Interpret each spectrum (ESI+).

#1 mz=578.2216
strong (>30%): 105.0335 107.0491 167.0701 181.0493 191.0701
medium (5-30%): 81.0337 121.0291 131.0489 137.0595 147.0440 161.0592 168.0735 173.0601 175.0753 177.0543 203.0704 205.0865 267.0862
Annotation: Best ion formula, uncertain: C28H36NO12+. tR 257 s.
Peaks: m/z 81.0337 C5H5O+; m/z 105.0335 C7H5O+; m/z 107.0491 C7H7O+; m/z 121.0291 C7H5O2+; m/z 131.0489 C9H7O+; m/z 137.0595 C8H9O2+; m/z 147.0440 C9H7O2+; m/z 161.0592 C10H9O2+; m/z 167.0701 C9H11O3+; m/z 173.0601 C11H9O2+; m/z 175.0753 C11H11O2+; m/z 177.0543 C10H9O3+; m/z 181.0493 C9H9O4+; m/z 191.0701 C11H11O3+; m/z 203.0704 C12H11O3+; m/z 205.0865 C12H13O3+; m/z 267.0862 C13H15O6+

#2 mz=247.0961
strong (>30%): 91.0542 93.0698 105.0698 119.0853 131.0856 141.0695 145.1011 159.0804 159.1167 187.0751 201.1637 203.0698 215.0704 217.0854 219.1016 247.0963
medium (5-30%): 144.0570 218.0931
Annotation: Composition C14H15O4+; not identified further. tR 258 s.
Peaks: m/z 91.0542 C7H7+ (loss of C7H8O4); m/z 93.0698 C7H9+ (loss of C7H6O4); m/z 105.0698 C8H9+ (loss of C6H6O4); m/z 119.0853 C9H11+ (loss of C5H4O4); m/z 131.0856 C10H11+ (loss of C4H4O4); m/z 141.0695 C11H9+ (loss of C3H6O4); m/z 144.0570 C10H8O+•; m/z 145.1011 C11H13+ (loss of C3H2O4); m/z 159.0804 C11H11O+ (loss of C3H4O3); m/z 159.1167 C12H15+ (loss of C2O4); m/z 187.0751 C12H11O2+ (loss of C2H4O2); m/z 203.0698 C12H11O3+ (loss of C2H4O); m/z 215.0704 C13H11O3+ (loss of CH4O); m/z 217.0854 C13H13O3+ (loss of CH2O); m/z 218.0931 C13H14O3+•; m/z 219.1016 C13H15O3+ (loss of CO); m/z 247.0963 C14H15O4+ precursor

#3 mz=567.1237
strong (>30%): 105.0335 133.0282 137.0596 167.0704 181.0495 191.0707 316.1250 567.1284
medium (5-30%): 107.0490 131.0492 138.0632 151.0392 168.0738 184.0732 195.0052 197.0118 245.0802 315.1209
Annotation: By mass alone: 167.0704 C9H11O3+, 107.0490 C7H7O+. tR 255 s.

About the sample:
Instrument: Q Exactive
Preparation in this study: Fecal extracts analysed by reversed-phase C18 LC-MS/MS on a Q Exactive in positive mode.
Sample: run type: medium control
Title: ONR Primary - Rat - fecal
Keywords: ONR, Stool, metabolomics, sleep, GNPS
Repository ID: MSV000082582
